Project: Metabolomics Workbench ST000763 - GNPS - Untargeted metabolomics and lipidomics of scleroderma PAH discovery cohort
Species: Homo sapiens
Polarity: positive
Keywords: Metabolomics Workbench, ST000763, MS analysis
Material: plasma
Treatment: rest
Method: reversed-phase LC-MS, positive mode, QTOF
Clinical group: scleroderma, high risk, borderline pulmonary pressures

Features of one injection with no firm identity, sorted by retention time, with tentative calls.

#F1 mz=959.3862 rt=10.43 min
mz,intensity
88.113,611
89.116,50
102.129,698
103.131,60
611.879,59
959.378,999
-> By mass alone: 102.129 C6H16N+, 88.113 C5H14N+.

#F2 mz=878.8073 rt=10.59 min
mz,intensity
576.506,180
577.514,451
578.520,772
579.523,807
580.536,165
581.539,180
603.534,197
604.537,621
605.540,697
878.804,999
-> Composition C55H106NO6+; not identified further. The selected precursor is its M+2 isotope peak.

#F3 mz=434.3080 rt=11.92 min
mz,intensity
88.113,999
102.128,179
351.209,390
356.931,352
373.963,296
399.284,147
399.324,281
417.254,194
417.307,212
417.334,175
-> By mass alone: 102.128 C6H16N+, 88.113 C5H14N+.

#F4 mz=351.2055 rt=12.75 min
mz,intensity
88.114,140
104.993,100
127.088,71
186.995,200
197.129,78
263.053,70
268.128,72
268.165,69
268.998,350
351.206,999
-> No confident match or formula.

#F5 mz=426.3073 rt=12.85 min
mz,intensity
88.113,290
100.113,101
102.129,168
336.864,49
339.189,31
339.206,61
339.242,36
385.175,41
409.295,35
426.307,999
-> By mass alone: 102.129 C6H16N+, 88.113 C5H14N+.

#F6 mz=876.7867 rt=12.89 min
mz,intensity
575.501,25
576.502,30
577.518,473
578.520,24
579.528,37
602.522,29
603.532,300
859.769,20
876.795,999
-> Best ion formula, uncertain: C55H104NO6+.

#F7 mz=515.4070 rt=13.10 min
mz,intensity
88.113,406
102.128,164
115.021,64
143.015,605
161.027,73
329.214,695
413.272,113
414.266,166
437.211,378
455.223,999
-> By mass alone: 102.128 C6H16N+, 88.113 C5H14N+.

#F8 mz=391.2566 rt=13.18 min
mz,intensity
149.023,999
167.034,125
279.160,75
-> Ranked ion formulas (unconfirmed): C22H35N2O4+ 0.13.

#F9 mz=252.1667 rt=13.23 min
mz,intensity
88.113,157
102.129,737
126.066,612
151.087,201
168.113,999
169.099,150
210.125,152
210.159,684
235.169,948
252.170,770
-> Unassigned.

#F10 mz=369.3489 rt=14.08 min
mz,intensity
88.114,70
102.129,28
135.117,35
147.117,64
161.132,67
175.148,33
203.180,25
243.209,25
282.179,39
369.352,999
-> By mass alone: 161.132 C12H17+, 147.117 C11H15+, 135.117 C10H15+.

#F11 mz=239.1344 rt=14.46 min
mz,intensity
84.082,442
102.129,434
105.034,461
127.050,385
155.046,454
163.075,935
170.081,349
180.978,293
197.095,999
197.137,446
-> No confident match or formula.

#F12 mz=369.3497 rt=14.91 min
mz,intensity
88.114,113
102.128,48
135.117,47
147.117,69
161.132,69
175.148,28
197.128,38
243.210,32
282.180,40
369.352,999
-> Best ion formula, uncertain: C27H45+. A better scan would help confirm this.

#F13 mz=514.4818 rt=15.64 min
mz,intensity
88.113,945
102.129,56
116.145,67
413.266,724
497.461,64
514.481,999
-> By mass alone: 116.145 C7H18N+, 102.129 C6H16N+.

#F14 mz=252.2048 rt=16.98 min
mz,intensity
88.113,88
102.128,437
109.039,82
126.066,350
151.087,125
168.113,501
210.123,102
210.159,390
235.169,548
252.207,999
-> Losses from the precursor: C3H6 to 210.159. By mass alone: 102.128 C6H16N+, 88.113 C5H14N+.

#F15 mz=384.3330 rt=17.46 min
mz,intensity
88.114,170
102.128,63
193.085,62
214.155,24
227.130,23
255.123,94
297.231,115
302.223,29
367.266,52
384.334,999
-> By mass alone: 102.128 C6H16N+.
